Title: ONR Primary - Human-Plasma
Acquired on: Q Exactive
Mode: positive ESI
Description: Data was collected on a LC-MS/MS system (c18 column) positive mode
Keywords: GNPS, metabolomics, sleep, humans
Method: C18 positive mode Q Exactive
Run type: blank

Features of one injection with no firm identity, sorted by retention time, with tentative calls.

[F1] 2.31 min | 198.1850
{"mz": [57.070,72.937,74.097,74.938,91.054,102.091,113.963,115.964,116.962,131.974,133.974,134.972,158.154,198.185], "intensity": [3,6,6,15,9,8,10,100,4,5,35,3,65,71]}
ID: Tentative composition C12H24NO+. A better scan would help confirm this. Some main peaks are unassigned, so the spectrum may be mixed.

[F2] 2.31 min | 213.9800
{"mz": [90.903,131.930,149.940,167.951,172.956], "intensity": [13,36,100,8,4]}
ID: Reads as inorganic or metal-containing ion.

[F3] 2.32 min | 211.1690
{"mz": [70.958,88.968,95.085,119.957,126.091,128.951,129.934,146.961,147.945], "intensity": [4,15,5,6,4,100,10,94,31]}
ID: The ion is C13H23O2+. A better scan would help confirm this. Some main peaks are unassigned, so the spectrum may be mixed.

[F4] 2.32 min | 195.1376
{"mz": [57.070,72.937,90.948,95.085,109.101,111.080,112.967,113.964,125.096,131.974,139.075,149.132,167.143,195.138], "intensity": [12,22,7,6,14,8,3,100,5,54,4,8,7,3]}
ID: C12H19O2+; most likely C12H18O2 as [M+H]+. No structure assigned. Some main peaks are unassigned, so the spectrum may be mixed.

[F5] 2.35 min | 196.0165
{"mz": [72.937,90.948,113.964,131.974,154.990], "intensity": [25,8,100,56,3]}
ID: Reads as inorganic or metal-containing ion.

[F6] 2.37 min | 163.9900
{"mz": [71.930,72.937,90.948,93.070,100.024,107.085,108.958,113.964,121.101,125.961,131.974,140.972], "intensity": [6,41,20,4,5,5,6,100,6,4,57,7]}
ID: Reads as inorganic or metal-containing ion.

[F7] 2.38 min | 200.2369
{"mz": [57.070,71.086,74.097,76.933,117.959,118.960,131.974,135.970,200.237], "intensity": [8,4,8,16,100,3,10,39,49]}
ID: Tentative composition C13H30N+. Some main peaks are unassigned, so the spectrum may be mixed.

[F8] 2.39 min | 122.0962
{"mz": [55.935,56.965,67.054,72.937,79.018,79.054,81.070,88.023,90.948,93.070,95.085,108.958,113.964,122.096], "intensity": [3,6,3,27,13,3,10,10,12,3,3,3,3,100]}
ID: Tentative composition C8H12N+.

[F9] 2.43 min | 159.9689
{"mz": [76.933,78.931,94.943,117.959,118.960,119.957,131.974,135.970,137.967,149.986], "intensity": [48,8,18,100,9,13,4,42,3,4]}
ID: Reads as inorganic or metal-containing ion.

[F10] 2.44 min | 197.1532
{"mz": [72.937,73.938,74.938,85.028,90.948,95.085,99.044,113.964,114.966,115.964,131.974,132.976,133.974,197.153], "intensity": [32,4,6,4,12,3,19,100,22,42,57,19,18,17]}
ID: Reads as inorganic or metal-containing ion.

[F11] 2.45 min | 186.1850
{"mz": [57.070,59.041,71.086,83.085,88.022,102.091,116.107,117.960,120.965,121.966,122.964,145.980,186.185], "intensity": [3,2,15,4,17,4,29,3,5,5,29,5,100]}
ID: Tentative composition C11H24NO+.

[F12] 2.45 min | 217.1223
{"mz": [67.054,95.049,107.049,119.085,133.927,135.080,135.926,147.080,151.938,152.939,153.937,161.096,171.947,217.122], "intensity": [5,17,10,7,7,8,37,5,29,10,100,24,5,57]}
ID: Tentative composition C14H17O2+. Another ion of the same compound would help confirm this. Some main peaks are unassigned, so the spectrum may be mixed.

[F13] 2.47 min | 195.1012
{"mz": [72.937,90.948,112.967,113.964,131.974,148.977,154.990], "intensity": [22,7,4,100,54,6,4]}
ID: Tentative composition C11H15O3+. Some main peaks are unassigned, so the spectrum may be mixed.

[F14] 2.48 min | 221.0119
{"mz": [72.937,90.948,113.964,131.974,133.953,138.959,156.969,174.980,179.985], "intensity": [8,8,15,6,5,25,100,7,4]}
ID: Reads as inorganic or metal-containing ion.

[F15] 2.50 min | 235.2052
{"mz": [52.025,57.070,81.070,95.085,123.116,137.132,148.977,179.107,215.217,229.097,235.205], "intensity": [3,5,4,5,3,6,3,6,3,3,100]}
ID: Tentative composition C16H27O+.
Candidates for C16H26O [M+H]+, with the chance of each: 0.14 4-ethyl-7,11-dimethyldodeca-2,6,10-trienal, CCC(C=CC=O)CC=C(C)CCC=C(C)C; 0.86 not listed
Peak assignments: 57.070 C4H9+; 81.070 C6H9+; 95.085 C7H11+; 123.116 C9H15+; 137.132 C10H17+ (C6H10O lost); 235.205 C16H27O+ precursor

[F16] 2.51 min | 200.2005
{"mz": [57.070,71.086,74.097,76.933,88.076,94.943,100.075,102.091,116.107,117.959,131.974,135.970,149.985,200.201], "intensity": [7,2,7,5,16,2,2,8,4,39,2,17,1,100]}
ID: C12H26NO+; most likely C12H25NO as [M+H]+. No structure assigned.

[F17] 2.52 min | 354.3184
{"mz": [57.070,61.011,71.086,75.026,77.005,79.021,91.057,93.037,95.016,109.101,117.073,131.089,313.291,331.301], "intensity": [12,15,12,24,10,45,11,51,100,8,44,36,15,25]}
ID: Unknown.

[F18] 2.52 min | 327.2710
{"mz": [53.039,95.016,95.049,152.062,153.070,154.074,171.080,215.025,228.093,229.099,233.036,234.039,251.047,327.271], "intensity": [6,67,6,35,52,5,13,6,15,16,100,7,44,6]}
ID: Unknown.

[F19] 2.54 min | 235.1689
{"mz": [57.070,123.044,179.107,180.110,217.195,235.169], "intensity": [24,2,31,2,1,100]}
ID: [M+H]+ of C15H22O2; a weak lead is 3,5-Ditert-butyl-4-hydroxybenzaldehyde, CC(C)(C)c1cc(C=O)cc(C(C)(C)C)c1O or something close to it.
Candidates for C15H22O2 [M+H]+, with the chance of each: 0.44 3,5-Ditert-butyl-4-hydroxybenzaldehyde, CC(C)(C)c1cc(C=O)cc(C(C)(C)C)c1O; 0.06 3,5-Di-tert-butylsalicylaldehyde, CC(C)(C)c1cc(C=O)c(O)c(C(C)(C)C)c1; 0.50 not listed
Peak assignments: 57.070 C4H9+; 123.044 C7H7O2+; 179.107 C11H15O2+ (C4H8 lost); 235.169 C15H23O2+ precursor

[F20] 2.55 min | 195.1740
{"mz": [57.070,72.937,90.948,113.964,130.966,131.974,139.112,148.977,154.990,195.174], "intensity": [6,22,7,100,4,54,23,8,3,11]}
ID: Tentative composition C13H23O+. This spectrum alone may not be enough to confirm it. Some main peaks are unassigned, so the spectrum may be mixed.

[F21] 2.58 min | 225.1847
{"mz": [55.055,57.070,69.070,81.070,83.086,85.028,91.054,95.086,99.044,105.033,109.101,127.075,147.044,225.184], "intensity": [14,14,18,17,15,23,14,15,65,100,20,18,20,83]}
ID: The ion is C14H25O2+.
Peak assignments: 55.055 C4H7+; 57.070 C4H9+; 69.070 C5H9+; 81.070 C6H9+; 83.086 C6H11+; 85.028 C4H5O2+; 91.054 C7H7+; 95.086 C7H11+; 99.044 C5H7O2+; 109.101 C8H13+; 127.075 C7H11O2+ (C7H14 lost); 225.184 C14H25O2+ precursor

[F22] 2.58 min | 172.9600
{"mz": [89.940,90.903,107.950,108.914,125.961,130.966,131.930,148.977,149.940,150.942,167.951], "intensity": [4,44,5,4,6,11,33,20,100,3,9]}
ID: Reads as inorganic or metal-containing ion.

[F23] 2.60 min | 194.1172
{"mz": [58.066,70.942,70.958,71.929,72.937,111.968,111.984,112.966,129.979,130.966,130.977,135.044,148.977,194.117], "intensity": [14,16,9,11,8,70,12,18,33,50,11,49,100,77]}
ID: C11H16NO2+; most likely C11H16NO2 as [M]+. No structure assigned. Some main peaks are unassigned, so the spectrum may be mixed.

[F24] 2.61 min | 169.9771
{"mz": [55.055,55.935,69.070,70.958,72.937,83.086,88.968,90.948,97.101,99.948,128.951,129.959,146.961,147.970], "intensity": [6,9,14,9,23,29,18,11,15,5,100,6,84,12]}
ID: Reads as inorganic or metal-containing ion.

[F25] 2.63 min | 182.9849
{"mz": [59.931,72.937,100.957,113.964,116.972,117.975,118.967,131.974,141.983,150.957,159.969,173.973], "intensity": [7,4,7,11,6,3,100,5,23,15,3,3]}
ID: Reads as inorganic or metal-containing ion.

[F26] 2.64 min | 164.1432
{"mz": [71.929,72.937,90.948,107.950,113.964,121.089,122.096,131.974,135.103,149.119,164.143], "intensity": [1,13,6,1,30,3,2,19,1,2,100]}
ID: Reads as inorganic or metal-containing ion.

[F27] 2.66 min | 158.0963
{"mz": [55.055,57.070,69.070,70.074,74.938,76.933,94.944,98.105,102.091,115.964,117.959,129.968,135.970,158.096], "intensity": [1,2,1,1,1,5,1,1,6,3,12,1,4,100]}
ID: Reads as inorganic or metal-containing ion.

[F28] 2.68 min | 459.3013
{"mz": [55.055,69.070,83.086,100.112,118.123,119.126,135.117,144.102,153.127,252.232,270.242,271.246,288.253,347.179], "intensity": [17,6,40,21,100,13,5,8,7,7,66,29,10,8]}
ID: Tentative composition C28H44O3P+. A better scan would help confirm this. Some main peaks are unassigned, so the spectrum may be mixed.

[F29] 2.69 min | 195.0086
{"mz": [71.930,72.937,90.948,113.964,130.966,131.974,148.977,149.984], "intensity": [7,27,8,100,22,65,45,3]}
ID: Reads as inorganic or metal-containing ion.
